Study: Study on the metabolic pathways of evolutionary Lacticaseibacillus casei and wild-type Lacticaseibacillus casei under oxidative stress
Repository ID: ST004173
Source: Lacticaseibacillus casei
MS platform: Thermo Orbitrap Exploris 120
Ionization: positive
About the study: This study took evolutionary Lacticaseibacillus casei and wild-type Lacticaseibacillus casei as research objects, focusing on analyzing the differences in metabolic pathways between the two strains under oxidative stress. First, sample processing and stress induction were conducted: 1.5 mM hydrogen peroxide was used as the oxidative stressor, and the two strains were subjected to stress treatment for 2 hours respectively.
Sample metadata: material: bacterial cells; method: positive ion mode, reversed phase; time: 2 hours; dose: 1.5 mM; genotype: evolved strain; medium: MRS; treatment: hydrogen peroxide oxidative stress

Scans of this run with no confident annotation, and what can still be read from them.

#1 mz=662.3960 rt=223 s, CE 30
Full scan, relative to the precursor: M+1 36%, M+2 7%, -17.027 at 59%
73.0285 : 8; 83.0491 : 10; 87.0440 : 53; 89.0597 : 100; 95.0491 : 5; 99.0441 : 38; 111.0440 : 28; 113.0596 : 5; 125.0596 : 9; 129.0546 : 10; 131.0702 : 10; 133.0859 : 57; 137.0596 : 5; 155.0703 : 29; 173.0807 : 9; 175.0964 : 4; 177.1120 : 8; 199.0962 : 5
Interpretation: Tentative formulas, best first: C29H60NO15+ 0.87. The first would be C29H56O15 as [M+NH4]+. If C29H60NO15+: assigned ions: 199.0962 C10H15O4+, 177.1120 C8H17O4+, 175.0964 C8H15O4+, 173.0807 C8H13O4+, 155.0703 C8H11O3+, 137.0596 C8H9O2+, 133.0859 C6H13O3+, 131.0702 C6H11O3+, 129.0546 C6H9O3+, 125.0596 C7H9O2+, 113.0596 C6H9O2+, 111.0440 C6H7O2+, 99.0441 C5H7O2+, 95.0491 C6H7O+, 89.0597 C4H9O2+, 87.0440 C4H7O2+, 83.0491 C5H7O+, 73.0285 C3H5O2+.

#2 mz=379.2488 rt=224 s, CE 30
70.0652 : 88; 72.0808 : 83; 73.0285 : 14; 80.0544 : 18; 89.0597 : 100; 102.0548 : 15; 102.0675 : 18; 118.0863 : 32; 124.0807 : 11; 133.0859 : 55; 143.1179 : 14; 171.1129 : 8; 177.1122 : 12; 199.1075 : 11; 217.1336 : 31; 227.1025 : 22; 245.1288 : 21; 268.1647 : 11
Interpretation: Reads as multiply charged ion. Another ion of the same compound would help confirm this. Estimated probability 0.90. The spectrum may be mixed.

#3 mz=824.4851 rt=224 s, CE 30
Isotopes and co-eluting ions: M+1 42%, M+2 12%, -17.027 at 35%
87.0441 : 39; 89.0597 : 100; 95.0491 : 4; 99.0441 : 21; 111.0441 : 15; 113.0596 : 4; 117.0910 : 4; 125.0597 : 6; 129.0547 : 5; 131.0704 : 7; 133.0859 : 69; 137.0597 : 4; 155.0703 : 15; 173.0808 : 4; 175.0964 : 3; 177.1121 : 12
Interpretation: Best ion formula, uncertain: C36H74NO19+. Estimated probability 0.59.
Peak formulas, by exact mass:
  177.1121 = C8H17O4+
  173.0808 = C8H13O4+
  155.0703 = C8H11O3+
  133.0859 = C6H13O3+
  131.0704 = C6H11O3+
  129.0547 = C6H9O3+
  125.0597 = C7H9O2+
  117.0910 = C6H13O2+
  111.0441 = C6H7O2+
  99.0441 = C5H7O2+
  89.0597 = C4H9O2+
  87.0441 = C4H7O2+
Candidates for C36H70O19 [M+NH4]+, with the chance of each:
  OCCOCCOCCOCCOCCOCCOCCOCCOC1COC2C(OCCOCCOCCOCCOCCOCCOCCO)COC12 (in silico) (0.09)
  OCCOCCOCCOCCOCCOCCOCCOCCOCCOC1COC2C(OCCOCCOCCOCCOCCOCCO)COC12 (in silico) (0.03)
  other (0.88)
